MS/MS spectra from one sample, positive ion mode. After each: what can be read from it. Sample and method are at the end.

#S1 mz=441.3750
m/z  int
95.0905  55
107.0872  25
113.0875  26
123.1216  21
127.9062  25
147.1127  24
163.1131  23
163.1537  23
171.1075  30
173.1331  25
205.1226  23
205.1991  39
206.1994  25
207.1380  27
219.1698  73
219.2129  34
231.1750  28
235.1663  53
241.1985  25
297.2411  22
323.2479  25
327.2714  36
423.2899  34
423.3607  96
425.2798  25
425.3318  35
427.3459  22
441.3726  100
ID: Tentative composition C30H49O2+. This scan alone may not settle the call. Much of the strong signal is not assigned to this ion. Retention 7.5 min.

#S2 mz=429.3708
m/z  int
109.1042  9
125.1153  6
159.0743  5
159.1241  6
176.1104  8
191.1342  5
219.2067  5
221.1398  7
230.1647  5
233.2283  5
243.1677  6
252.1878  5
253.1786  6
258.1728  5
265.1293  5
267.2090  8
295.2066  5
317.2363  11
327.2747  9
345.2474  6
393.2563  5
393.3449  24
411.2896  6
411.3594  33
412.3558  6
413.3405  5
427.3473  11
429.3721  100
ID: Tentative composition C29H49O2+. Retention 7.6 min.

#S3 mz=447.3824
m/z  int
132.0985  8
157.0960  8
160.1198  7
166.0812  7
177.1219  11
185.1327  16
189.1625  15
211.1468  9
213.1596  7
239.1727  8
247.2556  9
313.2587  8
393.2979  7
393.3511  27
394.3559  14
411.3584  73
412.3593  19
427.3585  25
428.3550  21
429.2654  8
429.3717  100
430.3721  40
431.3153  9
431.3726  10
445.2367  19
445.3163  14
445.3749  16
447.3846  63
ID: Tentative composition C29H51O3+. (p = 0.63). Retention 7.6 min.
Annotated peaks: 185.1327: C14H17+; 189.1625: C14H21+; 211.1468: C16H19+; 393.3511: C29H45+ loss of 3 H2O; 411.3584: C29H47O+ loss of 2 H2O; 429.3717: C29H49O2+ loss of H2O; 447.3846: precursor
Chance of each structure for C29H50O3 [M+H]+: CCC(CCC(C)C1CCC2C3CC(=O)C4(O)CC(O)CCC4(C)C3CCC12C)C(C)C, p=0.10; CCC(CCC(C)C1CCC2C3=CC(O)C4(O)CC(O)CCC4(C)C3CCC21C)C(C)C, p=0.04; CC(CCC(C)C(C)(C)C)C1CCC2C3CC(=O)C4(O)CC(O)CCC4(C)C3CCC12C, p=0.03; not listed, p=0.83

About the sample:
Source: Homo sapiens
Instrument: maXis
Method: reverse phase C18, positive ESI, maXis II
Extract: 80% methanol
Material: skin swab
Clinical group: deceased
Treatment: decomposition of donor body outdoors
Dataset: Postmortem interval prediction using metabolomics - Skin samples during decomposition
